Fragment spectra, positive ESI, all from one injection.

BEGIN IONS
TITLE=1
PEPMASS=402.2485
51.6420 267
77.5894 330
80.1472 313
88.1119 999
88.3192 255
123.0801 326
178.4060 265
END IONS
Ion formula probably C20H36NO7+. This scan alone may not settle the call. Some main peaks are unassigned, so the spectrum may be mixed. The spectrum may be mixed. It comes off at 28.4 min. Collision energy 30.

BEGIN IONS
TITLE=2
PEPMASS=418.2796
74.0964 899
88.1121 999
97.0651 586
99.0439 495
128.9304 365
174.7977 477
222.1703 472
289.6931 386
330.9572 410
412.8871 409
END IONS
Ion formula probably C21H40NO7+. This scan alone may not settle the call. The spectrum may be mixed. It comes off at 28.4 min. Collision energy 30.
Fragment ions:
- 222.1703 C10H24NO4+ loss of C11H16O3
- 99.0439 C5H7O2+
- 97.0651 C6H9O+
- 88.1121 C5H14N+
- 74.0964 C4H12N+

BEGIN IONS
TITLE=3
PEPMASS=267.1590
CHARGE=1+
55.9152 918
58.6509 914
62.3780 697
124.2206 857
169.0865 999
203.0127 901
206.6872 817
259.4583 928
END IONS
Ion formula probably C15H23O4+. Some main peaks are unassigned, so the spectrum may be mixed. It comes off at 28.4 min. Collision energy 30.

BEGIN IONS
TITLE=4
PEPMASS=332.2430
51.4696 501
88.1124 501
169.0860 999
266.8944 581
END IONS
Ion formula probably C17H34NO5+. The spectrum may be mixed. It comes off at 28.4 min. Collision energy 30.
Fragment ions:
- 169.0860 C9H13O3+ loss of C8H21NO2
- 88.1124 C5H14N+

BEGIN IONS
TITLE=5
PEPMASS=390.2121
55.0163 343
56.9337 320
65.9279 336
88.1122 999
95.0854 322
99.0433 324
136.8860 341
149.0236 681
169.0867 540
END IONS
Ion formula probably C18H32NO8+. This scan alone may not settle the call. The spectrum may be mixed. It comes off at 28.4 min. Collision energy 30.
Fragment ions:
- 149.0236 C8H5O3+
- 99.0433 C5H7O2+
- 95.0854 C7H11+
- 88.1122 C5H14N+

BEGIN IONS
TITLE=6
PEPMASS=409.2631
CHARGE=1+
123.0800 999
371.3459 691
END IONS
C19H38NO8+; most likely C19H34O8 as [M+NH4]+. No structure assigned. The selected precursor is its M+1 isotope peak. It comes off at 28.4 min. Collision energy 30.

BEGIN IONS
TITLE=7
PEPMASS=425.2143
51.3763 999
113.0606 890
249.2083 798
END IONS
Ion formula probably C20H34NaO8+. Another ion of the same compound would help confirm this. The spectrum may be mixed. It comes off at 28.4 min. Collision energy 30.

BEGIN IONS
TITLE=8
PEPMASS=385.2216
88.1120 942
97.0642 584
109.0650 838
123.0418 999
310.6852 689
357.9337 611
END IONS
Ion formula probably C20H33O7+. Another ion of the same compound would help confirm this. Some main peaks are unassigned, so the spectrum may be mixed. The spectrum may be mixed. It comes off at 28.4 min. Collision energy 30.

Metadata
Species: Caenorhabditis elegans
Mass spectrometer: Thermo Orbitrap ID-X Tribrid
Material: whole worms (day 1 adults)
Time: day 1 adult
Genotype: osm-8(dr170) mutant
Medium: NGM plates with OP50, 51 mM NaCl
Method: positive mode lipidomics, C18
Sample: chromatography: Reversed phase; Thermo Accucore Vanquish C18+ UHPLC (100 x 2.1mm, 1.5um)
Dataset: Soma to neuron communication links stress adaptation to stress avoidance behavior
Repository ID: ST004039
